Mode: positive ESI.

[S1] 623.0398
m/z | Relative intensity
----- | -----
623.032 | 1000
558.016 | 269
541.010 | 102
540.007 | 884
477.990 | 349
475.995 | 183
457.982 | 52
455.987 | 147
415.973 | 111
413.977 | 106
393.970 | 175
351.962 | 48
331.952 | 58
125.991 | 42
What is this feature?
Likely inorganic or metal-containing ion. A better scan would help confirm this. Retention time: 3 s.

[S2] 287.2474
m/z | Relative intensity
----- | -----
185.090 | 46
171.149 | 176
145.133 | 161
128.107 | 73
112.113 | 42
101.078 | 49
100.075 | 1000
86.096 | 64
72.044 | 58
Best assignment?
Tentative composition C14H31N4O2+. Retention time: 14 s.
Fragment ions: 72.044 = C3H6NO+; 86.096 = C5H12N+; 100.075 = C5H10NO+; 112.113 = C7H14N+; 128.107 = C7H14NO+; 145.133 = C7H17N2O+; 171.149 = C9H19N2O+
Chance of each structure for C14H30N4O2 [M+H]+: N1,N12-Diacetylspermine, CC(=O)NCCCNCCCCNCCCNC(C)=O (21%); CC(=O)NCCCCCNCCNCCCNC(C)=O (in silico) (3%); not listed (76%)

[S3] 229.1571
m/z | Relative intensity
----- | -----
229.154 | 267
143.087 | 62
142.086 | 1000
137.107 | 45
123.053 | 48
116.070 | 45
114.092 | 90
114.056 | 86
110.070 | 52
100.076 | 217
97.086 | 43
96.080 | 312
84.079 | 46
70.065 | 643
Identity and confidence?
Ion C11H21N2O3+, likely [M+H]+ of C11H20N2O3; structure open. Retention time: 15 s.
Fragment ions: 70.065 = C4H8N+; 84.079 = C5H10N+; 96.080 = C6H10N+; 100.076 = C5H10NO+; 114.056 = C5H8NO2+; 114.092 = C6H12NO+; 116.070 = C5H10NO2+; 123.053 = C6H7N2O+; 137.107 = C8H13N2+; 142.086 = C7H12NO2+; 229.154 = C11H21N2O3+ precursor

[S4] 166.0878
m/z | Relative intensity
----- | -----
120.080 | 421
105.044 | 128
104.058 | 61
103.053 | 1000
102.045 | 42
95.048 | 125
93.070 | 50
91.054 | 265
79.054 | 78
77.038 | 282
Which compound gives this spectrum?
[M+H]+ of C9H11NO2; best candidate, uncertain: Phenylalanine, NC(Cc1ccccc1)C(=O)O. Retention time: 27 s.
Fragment ions: 77.038 = C6H5+; 79.054 = C6H7+; 91.054 = C7H7+; 93.070 = C7H9+; 95.048 = C6H7O+; 103.053 = C8H7+; 120.080 = C8H10N+
Chance of each structure for C9H11NO2 [M+H]+: Phenylalanine, NC(Cc1ccccc1)C(=O)O (67%); not listed (33%)

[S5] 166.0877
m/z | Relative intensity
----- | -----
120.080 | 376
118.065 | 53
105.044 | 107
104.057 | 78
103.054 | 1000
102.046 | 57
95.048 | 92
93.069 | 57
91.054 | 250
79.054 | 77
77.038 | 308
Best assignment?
[M+H]+ of C9H11NO2; best candidate, uncertain: Phenylalanine, NC(Cc1ccccc1)C(=O)O. Retention time: 29 s.
Fragment ions: 77.038 = C6H5+; 79.054 = C6H7+; 91.054 = C7H7+; 93.069 = C7H9+; 95.048 = C6H7O+; 103.054 = C8H7+; 118.065 = C8H8N+; 120.080 = C8H10N+
Chance of each structure for C9H11NO2 [M+H]+: Phenylalanine, NC(Cc1ccccc1)C(=O)O (68%); not listed (32%)

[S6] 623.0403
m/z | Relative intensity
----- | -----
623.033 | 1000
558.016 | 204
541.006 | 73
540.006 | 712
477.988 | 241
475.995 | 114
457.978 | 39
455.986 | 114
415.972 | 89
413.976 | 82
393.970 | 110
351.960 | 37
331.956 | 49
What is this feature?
Likely inorganic or metal-containing ion. A better scan would help confirm this. Retention time: 37 s.

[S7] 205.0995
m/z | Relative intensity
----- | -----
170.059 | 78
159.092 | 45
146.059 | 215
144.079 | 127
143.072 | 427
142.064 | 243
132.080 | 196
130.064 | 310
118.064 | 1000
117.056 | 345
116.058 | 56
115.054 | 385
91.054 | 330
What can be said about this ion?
Ion C11H13N2O2+, likely [M+H]+ of C11H12N2O2; structure open. Retention time: 54 s.
Fragment ions: 91.054 = C7H7+; 115.054 = C9H7+; 118.064 = C8H8N+; 130.064 = C9H8N+; 132.080 = C9H10N+; 142.064 = C10H8N+; 144.079 = C10H10N+; 146.059 = C9H8NO+; 159.092 = C10H11N2+; 170.059 = C11H8NO+
Chance of each structure for C11H12N2O2 [M+H]+: Tryptophan, NC(Cc1c[nH]c2ccccc12)C(=O)O (16%); not listed (84%)

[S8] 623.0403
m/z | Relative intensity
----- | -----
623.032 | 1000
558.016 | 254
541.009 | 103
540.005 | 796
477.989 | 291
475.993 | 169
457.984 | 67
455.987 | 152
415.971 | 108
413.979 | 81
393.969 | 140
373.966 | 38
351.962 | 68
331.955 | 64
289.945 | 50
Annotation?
Likely inorganic or metal-containing ion. A better scan would help confirm this. Retention time: 70 s.

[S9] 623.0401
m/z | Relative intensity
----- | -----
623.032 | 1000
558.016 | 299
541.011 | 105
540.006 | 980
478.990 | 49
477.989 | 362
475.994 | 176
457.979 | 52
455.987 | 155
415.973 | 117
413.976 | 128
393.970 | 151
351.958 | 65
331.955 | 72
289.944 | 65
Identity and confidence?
Likely inorganic or metal-containing ion. A better scan would help confirm this. Retention time: 100 s.

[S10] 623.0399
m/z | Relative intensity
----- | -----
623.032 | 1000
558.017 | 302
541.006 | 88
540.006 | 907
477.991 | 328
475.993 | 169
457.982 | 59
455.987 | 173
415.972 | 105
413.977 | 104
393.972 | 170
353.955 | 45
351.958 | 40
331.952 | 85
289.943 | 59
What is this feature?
Likely inorganic or metal-containing ion. A better scan would help confirm this. Retention time: 133 s.

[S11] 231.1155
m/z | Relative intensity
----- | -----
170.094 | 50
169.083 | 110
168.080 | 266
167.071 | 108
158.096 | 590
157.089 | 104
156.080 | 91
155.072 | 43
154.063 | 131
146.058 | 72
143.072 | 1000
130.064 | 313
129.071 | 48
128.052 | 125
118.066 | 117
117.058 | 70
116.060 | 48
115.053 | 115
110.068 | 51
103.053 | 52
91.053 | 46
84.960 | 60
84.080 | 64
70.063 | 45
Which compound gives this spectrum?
[M+H]+ of C13H14N2O2, probably Tetrahydroharman-3-carboxylic acid, CC1NC(C(=O)O)Cc2c1[nH]c1ccccc21. A better scan would help confirm this. Retention time: 146 s.
Fragment ions: 70.063 = C4H8N+; 84.080 = C5H10N+; 91.053 = C7H7+; 103.053 = C8H7+; 115.053 = C9H7+; 118.066 = C8H8N+; 130.064 = C9H8N+ indolylmethyl (quinolinium); 146.058 = C9H8NO+; 154.063 = C11H8N+; 156.080 = C11H10N+; 158.096 = C11H12N+; 168.080 = C12H10N+; 170.094 = C12H12N+
Chance of each structure for C13H14N2O2 [M+H]+: Tetrahydroharman-3-carboxylic acid, CC1NC(C(=O)O)Cc2c1[nH]c1ccccc21 (78%); not listed (22%)

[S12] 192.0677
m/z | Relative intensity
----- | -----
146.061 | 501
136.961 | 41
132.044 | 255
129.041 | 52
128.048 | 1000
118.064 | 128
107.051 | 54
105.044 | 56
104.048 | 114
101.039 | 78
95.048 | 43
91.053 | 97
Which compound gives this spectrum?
Ion C7H14NO3S+, likely [M+H]+ of C7H13NO3S; structure open. Much of the strong signal is not assigned to this ion. Retention time: 159 s.

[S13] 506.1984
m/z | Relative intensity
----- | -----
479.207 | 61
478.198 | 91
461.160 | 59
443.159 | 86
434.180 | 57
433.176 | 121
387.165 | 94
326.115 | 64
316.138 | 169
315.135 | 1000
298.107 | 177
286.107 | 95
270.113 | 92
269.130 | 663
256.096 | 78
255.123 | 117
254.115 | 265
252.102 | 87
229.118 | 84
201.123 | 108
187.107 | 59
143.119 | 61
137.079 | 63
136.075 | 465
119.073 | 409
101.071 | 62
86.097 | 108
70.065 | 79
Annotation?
Ion C27H28N3O7+, likely [M+H]+ of C27H27N3O7; structure open. Class: Carboxylic acids and derivatives. A better scan would help confirm this. Retention time: 164 s.
Fragment ions: 70.065 = C4H8N+; 86.097 = C5H12N+; 101.071 = C4H9N2O+; 136.075 = C8H10NO+; 143.119 = C7H15N2O+; 187.107 = C8H15N2O3+; 201.123 = C9H17N2O3+; 229.118 = C10H17N2O4+; 252.102 = C16H14NO2+; 255.123 = C13H19O5+; 256.096 = C15H14NO3+; 270.113 = C16H16NO3+; 286.107 = C16H16NO4+; 298.107 = C17H16NO4+; 433.176 = C25H25N2O5+; 443.159 = C26H23N2O5+; 478.198 = C26H28N3O6+
Chance of each structure for C27H27N3O7 [M+H]+: NC1Cc2ccc(O)c(c2)Oc2ccc(cc2)CC(C(=O)O)NC(=O)C(Cc2ccc(O)cc2)NC1=O (in silico) (13%); not listed (87%)

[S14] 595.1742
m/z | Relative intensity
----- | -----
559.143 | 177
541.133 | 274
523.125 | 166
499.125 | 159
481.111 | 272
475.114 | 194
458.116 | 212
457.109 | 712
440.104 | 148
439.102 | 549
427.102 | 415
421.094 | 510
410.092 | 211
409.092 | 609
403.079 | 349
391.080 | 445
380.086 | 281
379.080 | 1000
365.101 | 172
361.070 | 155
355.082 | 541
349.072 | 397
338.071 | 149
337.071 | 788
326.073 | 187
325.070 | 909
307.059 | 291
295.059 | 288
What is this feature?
The ion is C27H31O15+. Retention time: 172 s.
Fragment ions: 295.059 = C17H11O5+; 307.059 = C18H11O5+; 325.070 = C18H13O6+; 349.072 = C13H17O11+; 365.101 = C21H17O6+; 409.092 = C15H21O13+; 421.094 = C16H21O13+; 439.102 = C16H23O14+; 457.109 = C23H21O10+; 499.125 = C25H23O11+; 523.125 = C27H23O11+; 541.133 = C27H25O12+; 559.143 = C27H27O13+

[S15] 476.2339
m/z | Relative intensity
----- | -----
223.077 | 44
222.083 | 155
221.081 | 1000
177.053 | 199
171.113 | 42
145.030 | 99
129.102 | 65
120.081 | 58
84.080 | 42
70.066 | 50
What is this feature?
Tentative composition C25H34NO8+. A better scan would help confirm this. Retention time: 175 s.
Fragment ions: 70.066 = C4H8N+; 84.080 = C5H10N+; 120.081 = C8H10N+; 177.053 = C10H9O3+; 221.081 = C12H13O4+

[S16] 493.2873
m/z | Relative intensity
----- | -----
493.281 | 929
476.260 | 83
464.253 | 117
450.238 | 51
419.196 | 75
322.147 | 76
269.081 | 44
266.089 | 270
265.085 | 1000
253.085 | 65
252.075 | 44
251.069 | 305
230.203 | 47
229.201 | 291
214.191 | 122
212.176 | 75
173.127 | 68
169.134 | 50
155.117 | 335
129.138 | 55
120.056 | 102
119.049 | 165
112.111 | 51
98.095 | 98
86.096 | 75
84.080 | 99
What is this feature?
Tentatively O=C1C2c3cc(ccc3OC2c2ccc(O)cc2)C2CC(O)=NCCCN1CCCCNCCCN2 or a related isomer (C28H36N4O4, [M+H]+). Retention time: 181 s.
Fragment ions: 84.080 = C5H10N+; 86.096 = C5H12N+; 98.095 = C6H12N+; 112.111 = C7H14N+; 119.049 = C8H7O+; 120.056 = C6H6N3+; 129.138 = C7H17N2+; 155.117 = C8H15N2O+; 169.134 = C9H17N2O+; 173.127 = C8H17N2O2+; 214.191 = C11H24N3O+; 229.201 = C11H25N4O+; 251.069 = C16H11O3+; 253.085 = C16H13O3+; 265.085 = C17H13O3+; 419.196 = C25H27N2O4+; 450.238 = C26H32N3O4+; 464.253 = C27H34N3O4+; 493.281 = C28H37N4O4+ precursor
Chance of each structure for C28H36N4O4 [M+H]+: O=C1C2c3cc(ccc3OC2c2ccc(O)cc2)C2CC(O)=NCCCN1CCCCNCCCN2 (35%); O=C1CC2NCCCNCCCCN(CCCN1)C(=O)C=Cc1ccc(O)c(c1)Oc1ccc2cc1 (12%); O=C1CC2NCCCNCCCCN(CCCN1)C(=O)C1c3c(cccc32)OC1c1ccc(O)cc1 (11%); O=C1CC2NCCCCNCCCN(CCCN1)C(=O)C1c3cc2ccc3OC1c1ccc(O)cc1 (6%); not listed (36%)

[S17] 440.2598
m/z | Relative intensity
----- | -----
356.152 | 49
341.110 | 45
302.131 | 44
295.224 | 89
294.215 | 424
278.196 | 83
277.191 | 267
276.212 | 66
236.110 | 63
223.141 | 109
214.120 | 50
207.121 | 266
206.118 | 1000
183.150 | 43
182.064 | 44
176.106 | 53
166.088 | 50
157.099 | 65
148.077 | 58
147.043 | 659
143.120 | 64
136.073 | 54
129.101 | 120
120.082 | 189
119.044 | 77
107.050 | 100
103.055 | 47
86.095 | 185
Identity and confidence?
Tentative composition C25H34N3O4+. A better scan would help confirm this. Retention time: 184 s.
Fragment ions: 86.095 = C5H12N+; 103.055 = C8H7+; 107.050 = C7H7O+; 119.044 = C3H7N2O3+; 120.082 = C8H10N+; 129.101 = C6H13N2O+; 136.073 = C8H10NO+; 147.043 = C9H7O2+; 148.077 = C9H10NO+; 157.099 = C12H13+; 176.106 = C11H14NO+; 183.150 = C10H19N2O+; 206.118 = C12H16NO2+; 214.120 = C14H16NO+; 223.141 = C12H19N2O2+; 294.215 = C16H28N3O2+
Chance of each structure for C25H33N3O4 [M+H]+: O=C(C=Cc1ccc(O)cc1)NCCCCNCCCNC(=O)CCc1ccc(O)cc1 (in silico) (6%); NCCCCN(CCCNC(=O)CCc1ccc(O)cc1)C(=O)C=Cc1ccc(O)cc1 (in silico) (5%); not listed (89%)

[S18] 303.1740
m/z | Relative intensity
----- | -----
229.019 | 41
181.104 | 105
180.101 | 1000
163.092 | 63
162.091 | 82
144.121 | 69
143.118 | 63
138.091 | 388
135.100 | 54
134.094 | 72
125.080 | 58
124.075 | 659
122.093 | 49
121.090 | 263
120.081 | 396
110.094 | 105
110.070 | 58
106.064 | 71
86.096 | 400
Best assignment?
Tentative composition C17H23N2O3+. A better scan would help confirm this. Retention time: 187 s.
Fragment ions: 86.096 = C5H12N+; 106.064 = C7H8N+; 120.081 = C8H10N+; 124.075 = C7H10NO+; 134.094 = C9H12N+; 135.100 = C6H15O3+; 138.091 = C8H12NO+; 143.118 = C7H15N2O+; 162.091 = C10H12NO+; 180.101 = C10H14NO2+

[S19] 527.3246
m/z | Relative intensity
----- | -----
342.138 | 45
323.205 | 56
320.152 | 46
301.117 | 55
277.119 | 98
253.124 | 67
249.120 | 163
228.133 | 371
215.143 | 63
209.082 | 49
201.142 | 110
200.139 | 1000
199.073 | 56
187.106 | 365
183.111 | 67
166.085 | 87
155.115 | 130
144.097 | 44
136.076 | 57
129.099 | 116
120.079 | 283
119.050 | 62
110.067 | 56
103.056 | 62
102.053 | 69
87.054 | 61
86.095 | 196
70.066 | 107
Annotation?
Ion C24H43N6O7+, likely [M+H]+ of C24H42N6O7; structure open. Class: Polypeptides. A better scan would help confirm this. Retention time: 188 s.
Fragment ions: 70.066 = C4H8N+; 86.095 = C5H12N+; 87.054 = C3H7N2O+; 119.050 = C8H7O+; 120.079 = C8H10N+; 136.076 = C8H10NO+; 166.085 = C9H12NO2+; 183.111 = C9H15N2O2+; 187.106 = C8H15N2O3+; 200.139 = C9H18N3O2+; 209.082 = C12H9N4+; 215.143 = C15H19O+; 228.133 = C10H18N3O3+; 320.152 = C11H22N5O6+; 342.138 = C13H20N5O6+

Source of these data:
Species: Homo sapiens
Instrument: maXis
Preparation in this study: Fecal extracts analysed by C18 reversed-phase UHPLC coupled to a high-resolution Q-Exactive mass spectrometer.
Sample: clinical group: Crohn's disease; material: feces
Dataset: IBD Severity Part 2 Human Samples
